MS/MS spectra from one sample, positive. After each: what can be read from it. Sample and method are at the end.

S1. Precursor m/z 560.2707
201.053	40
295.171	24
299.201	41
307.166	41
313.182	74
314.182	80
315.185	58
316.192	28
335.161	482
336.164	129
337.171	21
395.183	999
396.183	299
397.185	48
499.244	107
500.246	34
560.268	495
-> Formula candidates: C26H42NO12+ (98% of fragment height). Retention 7.4 min.

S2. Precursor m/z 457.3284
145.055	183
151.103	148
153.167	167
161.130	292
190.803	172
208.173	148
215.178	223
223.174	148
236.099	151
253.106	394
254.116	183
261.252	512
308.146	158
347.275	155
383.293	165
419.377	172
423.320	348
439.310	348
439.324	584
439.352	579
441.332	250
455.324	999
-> Ion formula probably C24H45N2O6+. This ion alone may not settle the call. Retention 8.7 min.

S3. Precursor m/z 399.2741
81.072	20
81.084	22
88.077	21
119.082	20
153.054	999	C8H9O3+
154.060	104
171.066	321	C8H11O4+
171.093	33
172.066	37
196.101	26
214.105	22
227.126	328	C12H19O4+
228.127	31
283.184	87
296.292	22
339.250	41	C20H35O4+
339.270	44
-> Ion formula probably C22H39O6+. This ion alone may not settle the call. Retention 8.5 min.

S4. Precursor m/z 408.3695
89.059	188
90.062	21
107.069	20
127.147	24
133.086	203
151.095	24
177.111	110
195.123	373	C8H19O5+
196.127	39
197.226	32
259.241	31
285.280	33
391.339	999	C22H47O5+
392.344	281
393.351	48
408.364	27
-> [M+NH4]+ of C22H46O5; a weak lead is 2-[2-[2-(2-tetradecoxyethoxy)ethoxy]ethoxy]ethanol, CCCCCCCCCCCCCCOCCOCCOCCOCCO or something close to it. Class: Organooxygen compounds. Retention 8.4 min.
Chance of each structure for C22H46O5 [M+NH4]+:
  2-[2-[2-(2-tetradecoxyethoxy)ethoxy]ethoxy]ethanol, CCCCCCCCCCCCCCOCCOCCOCCOCCO: 62%
  not listed: 38%

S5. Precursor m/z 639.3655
88.075	999	C4H10NO+
97.097	67
133.062	110	C4H9N2O3+
133.097	123	C5H13N2O2+
163.110	118	C11H15O+
177.137	92	C11H17N2+
195.116	73	C15H15+
230.124	102
231.095	79	C9H15N2O5+
239.140	86
267.167	69
285.197	97	C18H25N2O+
286.186	70
295.169	340	C20H23O2+
306.276	93	C20H36NO+
313.177	874
314.180	134
335.153	77	C24H19N2+
353.167	319	C17H25N2O6+
573.315	864
574.332	267	C32H48NO8+
639.368	124	precursor
-> Ion formula probably C36H51N2O8+. This ion alone may not settle the call. Retention 9.6 min.

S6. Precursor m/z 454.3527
133.086	92
135.117	41	C10H15+
151.095	20
163.150	20
177.162	68	C13H21+
239.149	32
259.242	999	C19H31+
260.244	180
331.261	109
435.366	76
436.379	23
437.323	235	C26H45O5+
438.330	66
-> Ion C26H48NO5+, likely [M+NH4]+ of C26H44O5; structure open. Class: Prenol lipids. Retention 8.3 min.
Chance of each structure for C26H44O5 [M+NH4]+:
  CC(C)C1=CC2CCC3C(C)(C(=O)OCCOCCOCCO)CCCC3(C)C2CC1 (in silico): 10%
  not listed: 90%

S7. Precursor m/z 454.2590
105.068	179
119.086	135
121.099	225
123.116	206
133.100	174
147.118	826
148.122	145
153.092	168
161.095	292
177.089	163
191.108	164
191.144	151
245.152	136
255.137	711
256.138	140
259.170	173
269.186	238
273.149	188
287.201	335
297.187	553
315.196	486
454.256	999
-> Formula candidates: C27H36NO5+ (93% of fragment height). Assuming C27H36NO5+: fragments: 315.196 C20H27O3+, 297.187 C20H25O2+, 287.201 C19H27O2+, 273.149 C17H21O3+, 269.186 C19H25O+, 259.170 C17H23O2+, 255.137 C17H19O2+, 245.152 C16H21O2+, 191.144 C13H19O+, 191.108 C12H15O2+, 177.089 C11H13O2+, 161.095 C11H13O+, 153.092 C9H13O2+, 147.118 C11H15+, 133.100 C10H13+, 123.116 C9H15+, 121.099 C9H13+, 119.086 C9H11+, 105.068 C8H9+. Retention 7.3 min.

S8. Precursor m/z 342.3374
76.076	245	C3H10NO+
81.077	18
85.100	27	C6H13+
89.057	15
95.095	22
99.117	21
111.110	35
125.151	18
153.051	42
155.903	19
161.124	17
179.136	16
267.259	20
301.136	25
301.211	61
302.208	30
307.184	16
324.323	533	C21H42NO+
325.186	17
325.311	185	C21H41O2+
326.016	47
342.334	999	precursor
-> Ion C21H44NO2+, likely [M+H]+ of C21H43NO2; structure open. Retention 9.3 min.

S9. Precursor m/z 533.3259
105.068	135	C8H9+
107.049	314	C7H7O+
109.101	159	C8H13+
133.065	781	C9H9O+
139.110	420	C9H15O+
147.080	151	C10H11O+
175.076	209	C11H11O2+
175.152	183
203.143	999	C14H19O+
204.148	194
225.128	133	C16H17O+
253.122	138	C17H17O2+
265.150	109
267.171	318	C19H23O+
277.160	303	C20H21O+
285.183	242	C19H25O2+
295.169	773	C20H23O2+
296.172	158
313.178	539	C20H25O3+
314.184	181
344.231	135
377.209	180	C25H29O3+
-> Ion formula probably C34H45O5+. This scan alone may not settle the call. Retention 7.9 min.

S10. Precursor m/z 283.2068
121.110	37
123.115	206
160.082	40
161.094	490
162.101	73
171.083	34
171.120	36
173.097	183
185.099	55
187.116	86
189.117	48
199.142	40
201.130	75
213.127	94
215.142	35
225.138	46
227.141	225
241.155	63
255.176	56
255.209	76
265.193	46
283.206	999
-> Neutral losses: CO to 255.209, C2H4 to 255.176. Retention 7.3 min.

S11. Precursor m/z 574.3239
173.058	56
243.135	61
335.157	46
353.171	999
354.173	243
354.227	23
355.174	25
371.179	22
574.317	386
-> Formula candidates: C28H48NO11+ (91% of fragment height). Retention 8.2 min.

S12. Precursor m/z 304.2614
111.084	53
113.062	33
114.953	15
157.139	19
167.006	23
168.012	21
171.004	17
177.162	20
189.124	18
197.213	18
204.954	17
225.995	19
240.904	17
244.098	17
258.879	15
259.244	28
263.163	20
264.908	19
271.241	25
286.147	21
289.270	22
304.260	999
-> Ion formula C18H35NNaO+; adduct and structure open. This ion alone may not settle the call. Retention 7.7 min.

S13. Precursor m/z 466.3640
109.101	186	C8H13+
149.096	999	C10H13O+
150.098	99
151.113	102
157.104	59
171.081	85	C12H11O+
173.094	144
175.145	49
199.113	342	C14H15O+
209.134	57	C16H17+
225.125	267
239.144	199	C17H19O+
253.196	75	C19H25+
263.180	115
263.207	50
281.190	737	C18H26NaO+
282.193	122
299.194	215	C18H28NaO2+
337.180	62
448.289	60
464.294	132
466.370	99	precursor
-> Ion formula probably C29H49NNaO2+. This ion alone may not settle the call. Retention 9.8 min.

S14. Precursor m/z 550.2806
105.033	329	C7H5O+
147.116	79	C11H15+
161.098	56
197.132	112	C15H17+
199.147	63	C15H19+
201.126	129	C14H17O+
211.150	66	C16H19+
215.141	65	C15H19O+
221.133	160	C17H17+
229.161	55
239.143	999	C17H19O+
240.146	199
241.155	112	C17H21O+
243.175	196	C17H23O+
257.152	204	C17H21O2+
263.177	121	C20H23+
271.205	110	C19H27O+
281.189	450	C20H25O+
282.193	99
299.199	778	C20H27O2+
300.202	112
313.178	250	C20H25O3+
-> Ion C32H40NO7+, likely [M+NH4]+ of C32H36O7; structure open. Retention 8.8 min.

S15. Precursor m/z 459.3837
95.085	276	C7H11+
109.100	227	C8H13+
135.117	171	C10H15+
149.095	330	C10H13O+
149.132	176	C11H17+
159.118	197	C12H15+
167.145	130
177.166	132
187.147	172	C14H19+
201.162	214	C15H21+
213.167	222
227.179	380	C17H23+
233.190	344	C16H25O+
281.228	155
365.320	286	C27H41+
405.348	627	C30H45+
406.355	276
423.359	999	C30H47O+
424.363	347
441.371	719	C30H49O2+
442.373	290
459.378	798	precursor
-> Ion C30H51O3+, likely [M+H]+ of C30H50O3; structure open. Retention 8.0 min.

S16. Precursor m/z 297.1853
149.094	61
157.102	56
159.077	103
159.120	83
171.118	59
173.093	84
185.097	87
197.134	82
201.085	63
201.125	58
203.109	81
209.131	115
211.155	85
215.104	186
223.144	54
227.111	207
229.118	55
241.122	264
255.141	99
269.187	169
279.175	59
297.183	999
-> Ion formula C20H25O2+; adduct and structure open. Retention 9.9 min.

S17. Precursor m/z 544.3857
151.113	34
197.081	33
207.066	88	C11H11O4+
225.076	999	C11H13O5+
226.080	135
243.086	309	C11H15O6+
244.089	43
269.187	28
299.197	30
319.163	26
337.198	52
355.210	198	C19H31O6+
356.214	38
379.191	37
467.332	81	C27H47O6+
-> Ion C29H54NO8+, likely [M+NH4]+ of C29H50O8; structure open. Retention 9.9 min.

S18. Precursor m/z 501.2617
123.080	44	C8H11O+
149.136	10
225.131	10
271.204	18
299.200	37
319.178	12
337.176	478
338.178	74
355.187	29
439.282	13
499.366	15
501.258	999	precursor
-> Ion formula probably C30H38NaO5+. This ion alone may not settle the call. Retention 7.9 min.

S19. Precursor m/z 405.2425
80.948	26
105.032	146	C7H5O+
121.099	26
123.118	96	C9H15+
159.113	25
161.094	57	C11H13O+
163.114	26
173.099	26
175.110	76	C12H15O+
187.111	33
213.127	107	C15H17O+
215.142	70	C15H19O+
227.143	245	C16H19O+
227.179	24
228.151	32
241.161	145
255.178	43
255.209	223	C19H27+
265.201	35
283.204	999	C20H27O+
284.208	283
285.208	27
-> Ion formula probably C27H33O3+. Retention 7.2 min.

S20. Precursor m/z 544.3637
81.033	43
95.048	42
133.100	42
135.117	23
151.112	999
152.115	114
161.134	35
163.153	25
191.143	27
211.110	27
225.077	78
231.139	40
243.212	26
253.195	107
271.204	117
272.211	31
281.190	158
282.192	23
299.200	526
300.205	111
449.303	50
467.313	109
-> Formula candidates: C32H50NO6+ (92% of fragment height). Assuming C32H50NO6+: peaks explained: 467.313 C30H43O4+, 449.303 C30H41O3+, 299.200 C20H27O2+, 281.190 C20H25O+, 271.204 C19H27O+, 253.195 C19H25+, 231.139 C15H19O2+, 225.077 C11H13O5+, 151.112 C10H15O+, 133.100 C10H13+, 95.048 C6H7O+, 81.033 C5H5O+. Retention 9.6 min.

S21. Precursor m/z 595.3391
107.066	150
113.058	178	C6H9O2+
133.070	145
135.079	136	C9H11O+
162.097	153
189.113	143	C9H17O4+
195.111	136	C10H15N2O2+
207.116	138	C16H15+
211.112	160	C15H15O+
256.747	141
292.144	138
295.165	264
297.105	242
310.268	138
313.177	784
367.233	141
378.000	138
384.119	141
423.245	232	C22H35N2O6+
495.542	138
506.864	155
595.338	999	precursor
-> Ion formula probably C34H47N2O7+. This ion alone may not settle the call. Retention 7.5 min.

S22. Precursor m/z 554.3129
147.080	84	C10H11O+
225.127	22
253.122	21
267.174	63	C19H23O+
277.158	31
285.184	32
295.169	170	C20H23O2+
296.171	34
313.180	999	C20H25O3+
314.183	234
315.186	31
355.189	40	C22H27O4+
537.282	42	C32H41O7+
-> Ion C32H44NO7+, likely [M+NH4]+ of C32H40O7; structure open. Retention 7.4 min.

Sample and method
Source: Euphorbia weberbaueri
MS platform: Maxis II q-TOF
Preparation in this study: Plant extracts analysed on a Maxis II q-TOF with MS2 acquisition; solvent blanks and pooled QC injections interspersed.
Project: Various plant parts
Repository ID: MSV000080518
